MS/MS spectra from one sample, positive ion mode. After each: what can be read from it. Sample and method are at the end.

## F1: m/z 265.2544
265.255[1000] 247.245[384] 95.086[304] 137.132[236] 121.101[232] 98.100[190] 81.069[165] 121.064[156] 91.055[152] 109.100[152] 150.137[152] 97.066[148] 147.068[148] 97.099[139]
Ion formula probably C18H33O+. This scan alone may not settle the call. Elutes at 451 s.

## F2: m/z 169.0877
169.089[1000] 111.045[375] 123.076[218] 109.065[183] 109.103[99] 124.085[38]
Neutral losses: C2H4O2 to 109.065. By mass alone: 111.045 C6H7O2+, 109.065 C7H9O+. No confident formula. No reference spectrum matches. Elutes at 527 s.

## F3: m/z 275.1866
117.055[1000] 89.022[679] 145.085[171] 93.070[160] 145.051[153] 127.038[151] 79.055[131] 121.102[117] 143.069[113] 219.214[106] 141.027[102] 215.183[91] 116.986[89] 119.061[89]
Ion formula probably C14H27O5+. Elutes at 325 s.

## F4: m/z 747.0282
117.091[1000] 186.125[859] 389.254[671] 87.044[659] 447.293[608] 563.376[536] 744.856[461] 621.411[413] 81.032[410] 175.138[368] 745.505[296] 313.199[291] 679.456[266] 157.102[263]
By mass alone: 157.102 C12H13+, 87.044 C4H7O2+. No confident formula. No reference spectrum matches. Elutes at 495 s.

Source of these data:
Organism: Homo sapiens
MS platform: maXis
Material: stool
Clinical group: rotavirus vaccine non-responder
Recent antibiotic use: <1 month
Extract: ethanol extraction
Project: CMI - UVA Fecal Metabolomics 10.11.2018
